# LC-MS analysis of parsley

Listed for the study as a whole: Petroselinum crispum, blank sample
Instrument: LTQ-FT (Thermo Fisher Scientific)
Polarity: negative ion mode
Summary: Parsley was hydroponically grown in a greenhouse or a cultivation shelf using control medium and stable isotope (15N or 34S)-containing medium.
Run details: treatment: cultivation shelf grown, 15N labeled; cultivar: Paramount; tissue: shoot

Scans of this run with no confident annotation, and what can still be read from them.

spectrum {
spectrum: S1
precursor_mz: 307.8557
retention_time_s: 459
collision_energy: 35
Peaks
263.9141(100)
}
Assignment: Likely inorganic or metal-containing ion.

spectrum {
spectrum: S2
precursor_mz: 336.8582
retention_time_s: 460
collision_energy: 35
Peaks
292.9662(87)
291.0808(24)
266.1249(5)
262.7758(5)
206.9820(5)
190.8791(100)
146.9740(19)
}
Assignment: Likely inorganic or metal-containing ion.

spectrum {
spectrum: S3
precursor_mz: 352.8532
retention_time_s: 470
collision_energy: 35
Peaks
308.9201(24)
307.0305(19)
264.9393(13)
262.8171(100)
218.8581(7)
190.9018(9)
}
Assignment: Likely inorganic or metal-containing ion.

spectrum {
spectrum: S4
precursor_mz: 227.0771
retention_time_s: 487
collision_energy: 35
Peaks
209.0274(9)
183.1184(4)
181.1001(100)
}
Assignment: Tentative composition C7H15O8-. Another ion of the same compound would help confirm this. Much of the strong signal is not assigned to this ion.

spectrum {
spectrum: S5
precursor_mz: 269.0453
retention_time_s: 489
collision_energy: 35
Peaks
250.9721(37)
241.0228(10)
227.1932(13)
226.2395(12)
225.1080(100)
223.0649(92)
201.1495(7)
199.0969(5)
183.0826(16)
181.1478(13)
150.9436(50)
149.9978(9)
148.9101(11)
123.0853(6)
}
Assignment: Tentative composition C15H9O5-. This scan alone may not settle the call. Much of the strong signal is not assigned to this ion.

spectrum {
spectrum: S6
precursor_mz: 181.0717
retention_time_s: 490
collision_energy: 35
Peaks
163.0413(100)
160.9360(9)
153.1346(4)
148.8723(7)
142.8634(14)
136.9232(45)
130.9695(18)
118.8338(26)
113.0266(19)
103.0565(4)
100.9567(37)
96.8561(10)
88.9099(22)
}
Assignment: Tentative composition C6H13O6-. Much of the strong signal is not assigned to this ion.

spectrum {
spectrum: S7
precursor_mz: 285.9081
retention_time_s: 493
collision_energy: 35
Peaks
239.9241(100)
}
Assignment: Likely inorganic or metal-containing ion.

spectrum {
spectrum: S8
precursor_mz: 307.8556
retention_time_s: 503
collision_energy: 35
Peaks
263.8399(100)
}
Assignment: Likely inorganic or metal-containing ion.

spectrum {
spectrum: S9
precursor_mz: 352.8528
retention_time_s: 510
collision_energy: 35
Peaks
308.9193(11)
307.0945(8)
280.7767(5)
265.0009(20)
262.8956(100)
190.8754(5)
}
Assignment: Likely inorganic or metal-containing ion.

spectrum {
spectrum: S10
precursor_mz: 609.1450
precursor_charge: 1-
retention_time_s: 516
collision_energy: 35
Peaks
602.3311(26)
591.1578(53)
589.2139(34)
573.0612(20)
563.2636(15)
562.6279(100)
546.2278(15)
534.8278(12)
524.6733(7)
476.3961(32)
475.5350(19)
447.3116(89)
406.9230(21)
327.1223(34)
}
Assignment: Tentative composition C27H29O16-. Much of the strong signal is not assigned to this ion.

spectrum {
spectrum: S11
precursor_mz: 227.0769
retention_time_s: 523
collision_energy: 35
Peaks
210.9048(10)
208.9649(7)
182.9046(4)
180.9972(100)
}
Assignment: Tentative composition C7H15O8-. Another ion of the same compound would help confirm this. Much of the strong signal is not assigned to this ion.

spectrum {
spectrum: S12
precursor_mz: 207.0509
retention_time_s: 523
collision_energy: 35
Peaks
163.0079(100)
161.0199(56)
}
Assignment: Tentative composition C7H11O7-. Another ion of the same compound would help confirm this. Much of the strong signal is not assigned to this ion.

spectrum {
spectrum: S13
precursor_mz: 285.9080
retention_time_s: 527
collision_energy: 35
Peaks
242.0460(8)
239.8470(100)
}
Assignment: Likely inorganic or metal-containing ion.

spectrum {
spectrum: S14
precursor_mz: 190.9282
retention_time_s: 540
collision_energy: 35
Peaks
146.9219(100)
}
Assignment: Likely inorganic or metal-containing ion.

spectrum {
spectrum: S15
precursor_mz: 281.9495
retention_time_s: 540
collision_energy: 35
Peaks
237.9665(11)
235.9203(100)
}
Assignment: Likely inorganic or metal-containing ion.

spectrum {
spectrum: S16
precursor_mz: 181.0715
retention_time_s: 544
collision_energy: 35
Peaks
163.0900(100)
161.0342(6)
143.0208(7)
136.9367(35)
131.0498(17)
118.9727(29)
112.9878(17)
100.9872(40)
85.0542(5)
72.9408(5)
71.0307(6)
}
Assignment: Tentative composition C6H13O6-. Much of the strong signal is not assigned to this ion.

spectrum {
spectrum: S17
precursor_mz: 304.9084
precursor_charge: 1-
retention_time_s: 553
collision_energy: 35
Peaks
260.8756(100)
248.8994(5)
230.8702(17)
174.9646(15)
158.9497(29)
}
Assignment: Likely inorganic or metal-containing ion.

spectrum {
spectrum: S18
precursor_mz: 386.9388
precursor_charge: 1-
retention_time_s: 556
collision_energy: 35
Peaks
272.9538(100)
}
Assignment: Likely inorganic or metal-containing ion. This scan alone may not settle the call.

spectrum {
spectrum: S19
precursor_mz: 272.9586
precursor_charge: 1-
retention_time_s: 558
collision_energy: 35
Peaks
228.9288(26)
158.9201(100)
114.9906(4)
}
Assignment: Likely inorganic or metal-containing ion.

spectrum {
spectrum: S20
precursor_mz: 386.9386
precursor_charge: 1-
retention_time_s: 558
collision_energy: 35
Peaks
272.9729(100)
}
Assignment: Likely inorganic or metal-containing ion. This scan alone may not settle the call.

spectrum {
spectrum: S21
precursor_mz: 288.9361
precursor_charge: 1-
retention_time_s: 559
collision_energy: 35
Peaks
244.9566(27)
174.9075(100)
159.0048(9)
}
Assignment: Likely inorganic or metal-containing ion. This scan alone may not settle the call.

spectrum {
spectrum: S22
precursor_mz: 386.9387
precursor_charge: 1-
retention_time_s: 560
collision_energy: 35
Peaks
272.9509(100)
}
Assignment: Likely inorganic or metal-containing ion. This scan alone may not settle the call.

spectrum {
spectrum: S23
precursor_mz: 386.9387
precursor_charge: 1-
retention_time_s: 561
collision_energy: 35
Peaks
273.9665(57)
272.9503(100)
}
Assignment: Likely inorganic or metal-containing ion. This scan alone may not settle the call.

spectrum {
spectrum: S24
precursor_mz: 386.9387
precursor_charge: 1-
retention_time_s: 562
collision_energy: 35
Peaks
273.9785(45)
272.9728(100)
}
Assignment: Likely inorganic or metal-containing ion. This scan alone may not settle the call.

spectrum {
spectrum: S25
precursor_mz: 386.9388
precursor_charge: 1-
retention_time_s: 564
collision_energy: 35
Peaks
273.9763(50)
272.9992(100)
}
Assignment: Likely inorganic or metal-containing ion. This scan alone may not settle the call.

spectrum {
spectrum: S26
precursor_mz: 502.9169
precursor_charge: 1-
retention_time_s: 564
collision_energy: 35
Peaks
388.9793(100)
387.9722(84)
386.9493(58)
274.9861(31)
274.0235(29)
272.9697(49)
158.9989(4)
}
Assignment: Likely inorganic or metal-containing ion.

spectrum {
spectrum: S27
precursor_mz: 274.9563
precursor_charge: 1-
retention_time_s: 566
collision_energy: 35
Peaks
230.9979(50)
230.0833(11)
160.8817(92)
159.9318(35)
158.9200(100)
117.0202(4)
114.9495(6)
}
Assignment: Likely inorganic or metal-containing ion.

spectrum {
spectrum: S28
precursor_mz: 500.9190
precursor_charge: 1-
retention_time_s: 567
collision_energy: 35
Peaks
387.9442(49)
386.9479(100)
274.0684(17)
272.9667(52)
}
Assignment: Likely inorganic or metal-containing ion. This scan alone may not settle the call.

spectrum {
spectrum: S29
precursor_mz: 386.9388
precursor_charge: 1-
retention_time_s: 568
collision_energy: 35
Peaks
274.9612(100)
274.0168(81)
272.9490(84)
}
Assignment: Likely inorganic or metal-containing ion. This scan alone may not settle the call.
